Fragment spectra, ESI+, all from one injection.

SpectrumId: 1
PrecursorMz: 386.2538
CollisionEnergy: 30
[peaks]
58.2985 20.12
84.1742 19.75
88.1118 100.00 [C5H14N+]
88.8085 19.97
97.0649 26.12 [C6H9O+]
102.1279 27.29 [C6H16N+]
134.2236 20.83
188.4321 22.50
$$$$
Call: Best ion formula, uncertain: C20H36NO6+. A better scan would help confirm this. The spectrum may be mixed. Eluted at 5.9 min.

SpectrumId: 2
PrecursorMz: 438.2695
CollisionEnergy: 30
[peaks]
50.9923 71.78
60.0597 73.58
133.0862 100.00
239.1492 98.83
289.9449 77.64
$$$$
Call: Best ion formula, uncertain: C20H40NO9+. A better scan would help confirm this. Much of the strong signal is not assigned to this ion. The spectrum may be mixed. Eluted at 5.9 min.

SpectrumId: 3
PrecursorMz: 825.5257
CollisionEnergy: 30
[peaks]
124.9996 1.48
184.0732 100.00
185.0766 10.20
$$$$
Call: Best ion formula, uncertain: C46H76NNaO8P+. What was isolated is the M+1 isotope of that ion. Eluted at 5.9 min.

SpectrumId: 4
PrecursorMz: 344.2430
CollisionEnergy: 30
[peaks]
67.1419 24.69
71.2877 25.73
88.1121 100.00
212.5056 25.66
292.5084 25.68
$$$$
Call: Best ion formula, uncertain: C18H34NO5+. A better scan would help confirm this. Much of the strong signal is not assigned to this ion. The spectrum may be mixed. Eluted at 5.8 min.

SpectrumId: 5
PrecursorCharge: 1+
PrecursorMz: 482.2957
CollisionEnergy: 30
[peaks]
79.8682 29.42
88.1121 42.09
89.0595 100.00 [C4H9O2+]
133.0860 94.58 [C6H13O3+]
145.9723 34.38
171.0053 31.79
232.0228 31.86
246.9962 29.49
283.1747 43.92 [C12H27O7+ loss of C10H17NO3]
310.2170 29.66
$$$$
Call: The ion is C22H44NO10+. A better scan would help confirm this. The spectrum may be mixed. Eluted at 5.8 min.

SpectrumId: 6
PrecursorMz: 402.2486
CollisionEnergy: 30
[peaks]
57.8610 33.25
88.1120 100.00 [C5H14N+]
102.1279 50.59 [C6H16N+]
230.3727 35.69
299.1213 31.20
$$$$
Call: Best ion formula, uncertain: C20H36NO7+. A better scan would help confirm this. The spectrum may be mixed. Eluted at 5.9 min.

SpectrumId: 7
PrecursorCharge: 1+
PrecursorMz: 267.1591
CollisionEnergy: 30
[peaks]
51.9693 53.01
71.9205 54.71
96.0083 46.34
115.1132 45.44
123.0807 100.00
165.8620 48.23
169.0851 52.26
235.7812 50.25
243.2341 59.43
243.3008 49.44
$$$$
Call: Best ion formula, uncertain: C15H23O4+. The spectrum may be mixed. Eluted at 5.8 min.

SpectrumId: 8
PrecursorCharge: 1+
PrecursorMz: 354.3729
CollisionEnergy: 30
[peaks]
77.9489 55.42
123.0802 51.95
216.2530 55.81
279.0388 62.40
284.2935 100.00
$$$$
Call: Best ion formula, uncertain: C23H48NO+. Much of the strong signal is not assigned to this ion. The spectrum may be mixed. Eluted at 5.9 min.

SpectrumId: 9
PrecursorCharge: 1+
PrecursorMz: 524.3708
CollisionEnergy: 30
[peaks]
64.8604 27.78
92.9056 30.35
152.2641 25.34
383.3511 100.00 [C24H47O3+ loss of C2H8NO4P]
$$$$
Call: The ion is C26H55NO7P+. A better scan would help confirm this. The spectrum may be mixed. Eluted at 5.9 min.

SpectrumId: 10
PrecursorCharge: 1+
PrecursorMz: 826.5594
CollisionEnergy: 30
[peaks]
104.1070 1.44
124.9999 1.98
184.0732 100.00 [C5H15NO4P+]
185.0770 5.24
186.0779 1.46
780.5239 1.24
826.5710 1.02
$$$$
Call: Best ion formula, uncertain: C45H81NO10P+. Class: Glycerophospholipids. Eluted at 5.8 min.
Possible structures for C45H80NO10P [M+H]+ (probability): CCCCCCCCCCCCCCCCC(=O)OCC(COP(=O)([O-])OCC[N+](C)(C)C)OC(=O)CCCC=CCC1C=CC(=O)C1C=CC(O)CCCCC: 0.13; CCCCCCCCCCCCCCCCC(=O)OC(COC(=O)CCCC=CCC1C=CC(=O)C1C=CC(O)CCCCC)COP(=O)([O-])OCC[N+](C)(C)C: 0.07; other: 0.80

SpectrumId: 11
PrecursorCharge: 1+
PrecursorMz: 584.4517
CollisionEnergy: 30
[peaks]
88.1117 14.56 [C5H14N+]
89.0598 33.42
106.9488 14.97
133.0861 31.57
145.0498 40.97 [C6H9O4+]
215.9147 16.67
283.2647 16.08
340.3211 100.00 [C21H42NO2+]
475.0159 15.87
584.4492 76.03 [precursor]
$$$$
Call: Tentatively the lipid HexCer 27:1;O2 (C33H63NO8, [M+H-H2O]+). Eluted at 5.8 min.

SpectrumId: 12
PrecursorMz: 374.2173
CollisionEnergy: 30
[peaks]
59.0606 39.40
74.0963 37.55 [C4H12N+]
88.1120 100.00 [C5H14N+]
198.8173 30.15
268.2495 31.40
347.2242 28.37
$$$$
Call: Best ion formula, uncertain: C18H32NO7+. A better scan would help confirm this. The spectrum may be mixed. Eluted at 5.9 min.

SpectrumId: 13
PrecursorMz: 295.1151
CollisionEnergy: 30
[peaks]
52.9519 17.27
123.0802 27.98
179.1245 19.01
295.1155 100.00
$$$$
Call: Best ion formula, uncertain: C13H20NaO6+. This ion alone may not settle the call. The spectrum may be mixed. Eluted at 5.8 min.

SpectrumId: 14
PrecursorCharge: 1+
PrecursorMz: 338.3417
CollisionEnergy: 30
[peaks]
50.9111 7.73
115.8716 6.95
198.8355 6.92
256.2635 56.40 [C16H34NO+ loss of C6H10]
338.3414 100.00 [precursor]
$$$$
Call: Best ion formula, uncertain: C22H44NO+. Eluted at 5.8 min.

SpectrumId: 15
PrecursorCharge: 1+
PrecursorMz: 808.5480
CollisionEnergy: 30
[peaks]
86.0964 3.10
104.1067 1.16
124.9993 1.60
184.0731 100.00 [C5H15NO4P+]
185.0757 1.30
625.4770 1.35
749.4758 1.14
808.5479 2.62 [precursor]
$$$$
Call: Best ion formula, uncertain: C45H79NO9P+. Eluted at 5.8 min.

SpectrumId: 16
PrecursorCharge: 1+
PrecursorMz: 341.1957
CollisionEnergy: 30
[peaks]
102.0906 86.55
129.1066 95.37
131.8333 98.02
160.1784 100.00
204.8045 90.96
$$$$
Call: Best ion formula, uncertain: C18H29O6+. This ion alone may not settle the call. Much of the strong signal is not assigned to this ion. The spectrum may be mixed. Eluted at 5.8 min.

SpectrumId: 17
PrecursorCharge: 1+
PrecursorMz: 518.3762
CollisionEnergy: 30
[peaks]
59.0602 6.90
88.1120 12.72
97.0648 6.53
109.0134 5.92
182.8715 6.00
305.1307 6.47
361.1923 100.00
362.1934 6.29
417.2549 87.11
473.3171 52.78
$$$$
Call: Mass differences fit C2H7N to 473.3171. Fragments with one fitting formula: 97.0648 C6H9O+, 88.1120 C5H14N+, 59.0602 C2H7N2+. Eluted at 5.8 min.

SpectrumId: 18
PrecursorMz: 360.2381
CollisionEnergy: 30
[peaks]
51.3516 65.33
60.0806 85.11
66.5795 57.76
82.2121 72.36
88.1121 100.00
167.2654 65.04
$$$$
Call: Best ion formula, uncertain: C18H34NO6+. Much of the strong signal is not assigned to this ion. The spectrum may be mixed. Eluted at 5.9 min.

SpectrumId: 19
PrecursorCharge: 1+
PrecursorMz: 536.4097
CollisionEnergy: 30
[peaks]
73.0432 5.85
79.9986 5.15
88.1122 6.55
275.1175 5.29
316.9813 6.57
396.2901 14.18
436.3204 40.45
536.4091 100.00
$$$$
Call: Ranked ion formulas (unconfirmed): C35H54NO3+ (57% of fragment height). Under C35H54NO3+: fragments: 436.3204 C29H42NO2+, 396.2901 C26H38NO2+, 88.1122 C5H14N+. Eluted at 5.9 min.

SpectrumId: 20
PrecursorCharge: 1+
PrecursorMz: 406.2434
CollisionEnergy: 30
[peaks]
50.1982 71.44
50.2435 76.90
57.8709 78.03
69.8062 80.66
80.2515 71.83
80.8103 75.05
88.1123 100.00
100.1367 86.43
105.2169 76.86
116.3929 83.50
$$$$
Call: Best ion formula, uncertain: C19H36NO8+. A better scan would help confirm this. Much of the strong signal is not assigned to this ion. Eluted at 5.9 min.

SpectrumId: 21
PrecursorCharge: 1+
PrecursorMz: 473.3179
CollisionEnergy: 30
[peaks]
57.0696 2.13
59.0604 5.16
130.1714 1.75
249.0678 2.24
305.1300 17.61 [C17H22O3P+ loss of C12H24]
361.1927 100.00 [C21H30O3P+ loss of C8H16]
362.1982 4.67
417.2546 31.62 [C25H38O3P+ loss of C4H8]
418.2637 2.05
473.3202 5.74 [precursor]
$$$$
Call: Best ion formula, uncertain: C29H46O3P+. Eluted at 5.8 min.
Possible structures for C29H45O3P [M+H]+ (probability): CC(C)(C)c1ccc(OP(C)(=O)Oc2ccc(C(C)(C)C)cc2C(C)(C)C)c(C(C)(C)C)c1: 0.30; bis(2,4-ditert-butylphenyl) methyl phosphite, COP(Oc1ccc(C(C)(C)C)cc1C(C)(C)C)Oc1ccc(C(C)(C)C)cc1C(C)(C)C: 0.11; Cc1cc(C(C)(C)C)c(OP(O)Oc2ccc(C(C)(C)C)cc2C(C)(C)C)c(C(C)(C)C)c1: 0.04; Cc1cc(C(C)(C)C)cc(C(C)(C)C)c1OP(O)Oc1ccc(C(C)(C)C)cc1C(C)(C)C: 0.03; other: 0.52

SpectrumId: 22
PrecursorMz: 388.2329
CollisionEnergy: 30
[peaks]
74.6524 15.43
88.1119 100.00 [C5H14N+]
98.5745 17.35
101.2622 14.03
107.7934 14.43
116.8043 16.69
129.0543 15.93 [C6H9O3+]
255.2109 16.02
$$$$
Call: Best ion formula, uncertain: C19H34NO7+. A better scan would help confirm this. The spectrum may be mixed. Eluted at 5.9 min.

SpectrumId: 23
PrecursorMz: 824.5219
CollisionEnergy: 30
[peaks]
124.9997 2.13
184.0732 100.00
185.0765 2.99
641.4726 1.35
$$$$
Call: Best ion formula, uncertain: C43H80KNO9P+. The spectrum may be mixed. Eluted at 5.8 min.

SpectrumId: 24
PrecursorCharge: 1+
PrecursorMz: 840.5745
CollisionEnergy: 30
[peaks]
124.9992 2.09
184.0731 100.00 [C5H15NO4P+]
185.0765 2.95
794.5279 1.06
$$$$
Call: Best ion formula, uncertain: C46H83NO10P+. Eluted at 5.8 min.
Possible structures for C46H83NO10P [M+H]+ (probability): CCCCCC=CCC1OC1CCCCCCCC(=O)OC(COC(=O)CCCCCCCCCCc1oc(CCC)c(C)c1C)COP(=O)(O)OCC[N+](C)(C)C: 0.04; CCCCCC=CCC1OC1CCCCCCCC(=O)OC(COC(=O)CCCCCCCCc1oc(CCCCC)c(C)c1C)COP(=O)(O)OCC[N+](C)(C)C: 0.04; CCCCCC=CCC1OC1CCCCCCCC(=O)OCC(COP(=O)(O)OCC[N+](C)(C)C)OC(=O)CCCCCCCCCCc1oc(CCC)c(C)c1C: 0.04; CCCCCC1OC1CC=CCCCCCCCC(=O)OCC(COP(=O)(O)OCC[N+](C)(C)C)OC(=O)CCCCCCCCCCc1oc(CCC)c(C)c1C: 0.03; other: 0.85

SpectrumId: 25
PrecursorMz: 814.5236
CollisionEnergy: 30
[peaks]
86.0962 3.43
125.0003 2.64
184.0732 100.00 [C5H15NO4P+]
185.0767 3.03
321.1706 1.53
341.3052 1.98
395.3138 1.44
474.9473 1.22
544.6628 1.51
631.4464 1.43
$$$$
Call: Best ion formula, uncertain: C43H77NO11P+. The spectrum may be mixed. Eluted at 5.8 min.

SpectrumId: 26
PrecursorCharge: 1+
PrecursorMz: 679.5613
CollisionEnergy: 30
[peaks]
84.0806 7.52 [C5H10N+]
123.1161 11.77 [C9H15+]
140.1433 24.44 [C9H18N+]
166.1588 7.75 [C11H20N+]
258.1702 6.96 [C13H24NO4+]
283.2619 7.45 [C18H35O2+]
340.3208 68.65 [C21H42NO2+]
423.3226 31.40
540.4229 4.52
679.5613 100.00 [precursor]
$$$$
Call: Ion C40H75N2O6+, likely [M+H]+ of C40H74N2O6; structure open. Eluted at 5.8 min.

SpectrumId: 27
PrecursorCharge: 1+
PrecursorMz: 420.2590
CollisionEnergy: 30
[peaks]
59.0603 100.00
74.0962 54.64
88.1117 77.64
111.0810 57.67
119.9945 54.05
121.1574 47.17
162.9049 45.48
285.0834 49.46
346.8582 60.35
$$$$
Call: Best ion formula, uncertain: C20H38NO8+. A better scan would help confirm this. Much of the strong signal is not assigned to this ion. Eluted at 5.8 min.

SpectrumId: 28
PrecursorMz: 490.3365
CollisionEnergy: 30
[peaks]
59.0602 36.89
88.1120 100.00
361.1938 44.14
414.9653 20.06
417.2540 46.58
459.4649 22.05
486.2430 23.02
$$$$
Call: Fragments with one fitting formula: 88.1120 C5H14N+, 59.0602 C2H7N2+. The spectrum may be mixed. Eluted at 5.8 min.

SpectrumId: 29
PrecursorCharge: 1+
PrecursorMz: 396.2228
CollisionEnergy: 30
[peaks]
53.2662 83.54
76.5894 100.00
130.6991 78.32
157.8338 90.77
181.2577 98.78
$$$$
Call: The ion is C17H34NO9+. This ion alone may not settle the call. Much of the strong signal is not assigned to this ion. Eluted at 5.8 min.

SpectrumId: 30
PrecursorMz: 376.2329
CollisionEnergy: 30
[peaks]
67.9588 22.86
88.1122 100.00 [C5H14N+]
97.0643 38.01 [C6H9O+]
113.0597 28.91 [C6H9O2+]
137.0963 26.25 [C9H13O+]
243.7665 23.66
342.8546 25.73
$$$$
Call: Best ion formula, uncertain: C18H34NO7+. A better scan would help confirm this. Eluted at 5.8 min.

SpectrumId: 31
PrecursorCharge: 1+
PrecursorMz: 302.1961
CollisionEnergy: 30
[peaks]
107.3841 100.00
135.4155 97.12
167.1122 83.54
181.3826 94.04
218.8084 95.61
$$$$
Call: Best ion formula, uncertain: C15H28NO5+. A better scan would help confirm this. Much of the strong signal is not assigned to this ion. Eluted at 5.8 min.

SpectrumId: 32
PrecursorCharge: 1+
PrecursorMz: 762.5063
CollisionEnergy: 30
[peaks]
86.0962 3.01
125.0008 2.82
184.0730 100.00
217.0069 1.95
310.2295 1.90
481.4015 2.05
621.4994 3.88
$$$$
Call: Best ion formula, uncertain: C41H74NNaO8P+. Class: Glycerophospholipids. Eluted at 5.8 min.

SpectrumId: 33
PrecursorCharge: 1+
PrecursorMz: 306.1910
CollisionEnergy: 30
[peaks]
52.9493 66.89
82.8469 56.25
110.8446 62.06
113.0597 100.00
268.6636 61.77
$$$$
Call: Best ion formula, uncertain: C14H28NO6+. Much of the strong signal is not assigned to this ion. Eluted at 5.8 min.

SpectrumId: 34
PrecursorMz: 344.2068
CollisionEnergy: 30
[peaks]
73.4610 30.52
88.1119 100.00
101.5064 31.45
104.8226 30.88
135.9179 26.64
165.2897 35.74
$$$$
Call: Best ion formula, uncertain: C17H30NO6+. A better scan would help confirm this. Much of the strong signal is not assigned to this ion. The spectrum may be mixed. Eluted at 5.9 min.

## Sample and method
Instrument: Thermo Orbitrap ID-X Tribrid
Study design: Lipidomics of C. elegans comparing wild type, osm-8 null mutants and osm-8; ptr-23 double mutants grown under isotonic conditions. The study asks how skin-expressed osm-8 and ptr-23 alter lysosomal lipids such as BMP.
Method: positive mode lipidomics, C18
Run type: pooled QC
This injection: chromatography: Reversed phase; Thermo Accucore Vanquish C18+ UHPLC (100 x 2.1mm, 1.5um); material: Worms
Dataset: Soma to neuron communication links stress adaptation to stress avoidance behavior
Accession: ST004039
